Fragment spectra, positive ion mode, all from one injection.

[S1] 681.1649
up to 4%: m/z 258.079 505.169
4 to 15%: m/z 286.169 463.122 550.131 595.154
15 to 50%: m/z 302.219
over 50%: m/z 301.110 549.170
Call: Best ion formula, uncertain: C30H33O18+. A better scan would help confirm this. Retention 48.8 min. Energy setting: 35.

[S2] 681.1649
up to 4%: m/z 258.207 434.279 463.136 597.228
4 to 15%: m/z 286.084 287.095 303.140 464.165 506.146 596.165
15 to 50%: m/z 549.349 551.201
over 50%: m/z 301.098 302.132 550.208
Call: Best ion formula, uncertain: C30H33O18+. A better scan would help confirm this. Retention 48.8 min. Energy setting: 35.

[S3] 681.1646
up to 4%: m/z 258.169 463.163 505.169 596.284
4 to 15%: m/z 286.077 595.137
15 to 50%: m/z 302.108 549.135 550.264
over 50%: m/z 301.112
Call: Best ion formula, uncertain: C30H33O18+. A better scan would help confirm this. Retention 48.9 min. Energy setting: 35.
Assigned peaks: 302.108 C24H14+•; 301.112 C10H21O10+
Structure candidates for C30H32O18 [M+H]+, most likely first: Chrysoeriol 7-O-(6''-malonyl-apiosyl-glucoside), COc1cc(-c2cc(=O)c3c(O)cc(OC4OC(COC(=O)CC(=O)O)C(O)C(O)C4OC4OCC(O)(CO)C4O)cc3o2)ccc1O (0.25); none of these (0.75)

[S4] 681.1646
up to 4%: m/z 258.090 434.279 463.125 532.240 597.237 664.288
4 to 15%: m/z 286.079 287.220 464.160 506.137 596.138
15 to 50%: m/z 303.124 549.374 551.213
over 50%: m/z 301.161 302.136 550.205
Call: Best ion formula, uncertain: C30H33O18+. A better scan would help confirm this. Retention 48.9 min. Energy setting: 35.

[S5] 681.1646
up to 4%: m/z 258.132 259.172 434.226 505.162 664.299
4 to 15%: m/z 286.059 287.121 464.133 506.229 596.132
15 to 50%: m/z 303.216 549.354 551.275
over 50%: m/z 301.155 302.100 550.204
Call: Best ion formula, uncertain: C30H33O18+. A better scan would help confirm this. Much of the strong signal is not assigned to this ion. Retention 48.9 min. Energy setting: 35.

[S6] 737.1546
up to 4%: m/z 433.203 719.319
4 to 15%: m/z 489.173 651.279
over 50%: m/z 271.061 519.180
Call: Ranked ion formulas (unconfirmed): C24H39N2O20P2+, score 0.10. Retention 49.1 min. Energy setting: 35.

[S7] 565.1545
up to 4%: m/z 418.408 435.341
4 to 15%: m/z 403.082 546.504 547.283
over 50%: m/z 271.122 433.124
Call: Best ion formula, uncertain: C26H29O14+. A better scan would help confirm this. Much of the strong signal is not assigned to this ion. Retention 49.2 min. Energy setting: 35.

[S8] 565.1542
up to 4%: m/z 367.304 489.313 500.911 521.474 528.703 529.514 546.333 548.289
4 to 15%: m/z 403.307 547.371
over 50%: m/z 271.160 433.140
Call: Best ion formula, uncertain: C26H29O14+. A better scan would help confirm this. Much of the strong signal is not assigned to this ion. Retention 49.3 min. Energy setting: 35.

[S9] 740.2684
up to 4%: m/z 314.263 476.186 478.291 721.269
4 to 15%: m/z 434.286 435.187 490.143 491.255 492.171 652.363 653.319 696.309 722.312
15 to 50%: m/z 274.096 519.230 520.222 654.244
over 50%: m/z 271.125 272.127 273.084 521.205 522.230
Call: Ranked ion formulas (unconfirmed): C27H47N3NaO19+, score 0.08. The spectrum may be mixed. Retention 49.3 min. Energy setting: 35.

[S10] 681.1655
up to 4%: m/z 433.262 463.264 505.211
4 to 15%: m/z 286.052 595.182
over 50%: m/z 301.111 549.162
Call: Best ion formula, uncertain: C30H33O18+. A better scan would help confirm this. Retention 49.4 min. Energy setting: 35.

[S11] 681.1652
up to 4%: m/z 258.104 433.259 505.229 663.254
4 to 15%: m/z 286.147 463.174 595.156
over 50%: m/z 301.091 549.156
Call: Ion C30H33O18+, likely [M+H]+ of C30H32O18; structure open. A better scan would help confirm this. Retention 49.4 min. Energy setting: 35.
Assigned peaks: 463.174 C27H27O7+; 301.091 C13H17O8+
Structure candidates for C30H32O18 [M+H]+, most likely first: Chrysoeriol 7-O-(6''-malonyl-apiosyl-glucoside), COc1cc(-c2cc(=O)c3c(O)cc(OC4OC(COC(=O)CC(=O)O)C(O)C(O)C4OC4OCC(O)(CO)C4O)cc3o2)ccc1O (0.10); none of these (0.90)

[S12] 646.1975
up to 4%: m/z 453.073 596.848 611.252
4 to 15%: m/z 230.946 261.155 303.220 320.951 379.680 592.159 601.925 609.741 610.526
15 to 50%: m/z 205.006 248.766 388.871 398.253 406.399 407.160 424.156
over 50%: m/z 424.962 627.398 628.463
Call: Best ion formula, uncertain: C27H36NO17+. Much of the strong signal is not assigned to this ion. Retention 49.5 min. Energy setting: 35.

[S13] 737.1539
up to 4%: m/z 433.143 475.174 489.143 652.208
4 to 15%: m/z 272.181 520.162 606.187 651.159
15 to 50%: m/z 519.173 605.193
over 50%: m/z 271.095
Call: Ranked ion formulas (unconfirmed): C22H40N2NaO20P2+, score 0.10. Retention 49.7 min. Energy setting: 35.

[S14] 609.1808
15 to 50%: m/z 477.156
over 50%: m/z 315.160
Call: Best ion formula, uncertain: C28H33O15+. Retention 49.8 min. Energy setting: 35.
Assigned peaks: 477.156 C27H25O8+; 315.160 C19H23O4+
Structure candidates for C28H32O15 [M+H]+, most likely first: Diosmin, COc1ccc(-c2cc(=O)c3c(O)cc(OC4OC(COC5OC(C)C(O)C(O)C5O)C(O)C(O)C4O)cc3o2)cc1O (0.09); Cc1ccc(-c2oc3cc(O)cc(O)c3c(=O)c2OC2OC(COC3OC(C)C(O)C(O)C3O)C(O)C(O)C2O)cc1O (0.04); none of these (0.87)

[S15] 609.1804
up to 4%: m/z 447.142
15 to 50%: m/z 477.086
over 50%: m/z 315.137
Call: Best ion formula, uncertain: C28H33O15+. A better scan would help confirm this. Retention 49.8 min. Energy setting: 35.
Assigned peaks: 477.086 C18H21O15+; 315.137 C22H19O2+

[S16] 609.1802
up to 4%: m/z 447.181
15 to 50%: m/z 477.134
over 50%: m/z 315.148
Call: Best ion formula, uncertain: C28H33O15+. A better scan would help confirm this. Much of the strong signal is not assigned to this ion. Retention 49.8 min. Energy setting: 35.

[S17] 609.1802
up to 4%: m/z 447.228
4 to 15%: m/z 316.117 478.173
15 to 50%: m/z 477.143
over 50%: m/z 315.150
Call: Best ion formula, uncertain: C28H33O15+. A better scan would help confirm this. Much of the strong signal is not assigned to this ion. Retention 49.9 min. Energy setting: 35.

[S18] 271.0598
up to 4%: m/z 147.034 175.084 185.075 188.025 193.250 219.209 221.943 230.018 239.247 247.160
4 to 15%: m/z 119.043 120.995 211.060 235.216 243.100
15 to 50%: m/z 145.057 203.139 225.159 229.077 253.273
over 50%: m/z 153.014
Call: Best ion formula, uncertain: C15H11O5+. Much of the strong signal is not assigned to this ion. Retention 49.9 min. Energy setting: 35.

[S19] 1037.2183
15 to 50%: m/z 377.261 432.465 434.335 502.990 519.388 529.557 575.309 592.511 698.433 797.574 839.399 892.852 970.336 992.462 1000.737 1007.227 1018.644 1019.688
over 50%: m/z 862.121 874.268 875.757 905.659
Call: Best ion formula, uncertain: C48H45O26+. A better scan would help confirm this. Much of the strong signal is not assigned to this ion. Retention 50.0 min. Energy setting: 35.

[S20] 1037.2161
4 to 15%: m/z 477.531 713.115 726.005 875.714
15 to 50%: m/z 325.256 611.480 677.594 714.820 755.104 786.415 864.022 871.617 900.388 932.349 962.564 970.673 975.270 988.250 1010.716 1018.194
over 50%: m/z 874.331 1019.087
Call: Best ion formula, uncertain: C48H45O26+. A better scan would help confirm this. Much of the strong signal is not assigned to this ion. Retention 50.0 min. Energy setting: 35.

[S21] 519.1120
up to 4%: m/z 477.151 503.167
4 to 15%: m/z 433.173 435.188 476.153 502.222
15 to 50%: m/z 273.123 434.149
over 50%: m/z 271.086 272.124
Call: Best ion formula, uncertain: C24H23O13+. A better scan would help confirm this. Much of the strong signal is not assigned to this ion. Retention 50.0 min. Energy setting: 35.

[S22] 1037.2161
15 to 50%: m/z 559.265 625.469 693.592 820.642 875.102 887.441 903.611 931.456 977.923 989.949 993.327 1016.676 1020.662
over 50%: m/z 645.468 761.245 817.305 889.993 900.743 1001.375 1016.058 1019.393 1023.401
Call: Best ion formula, uncertain: C48H45O26+. A better scan would help confirm this. Much of the strong signal is not assigned to this ion. Retention 50.0 min. Energy setting: 35.

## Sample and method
Listed for the study as a whole: Petroselinum crispum, blank sample
Acquired on: LTQ-FT (Thermo Fisher Scientific)
Sample metadata: cultivar: Paramount; treatment: cultivation shelf grown; tissue: root; organism: Petroselinum crispum
Data set: LC-MS analysis of parsley
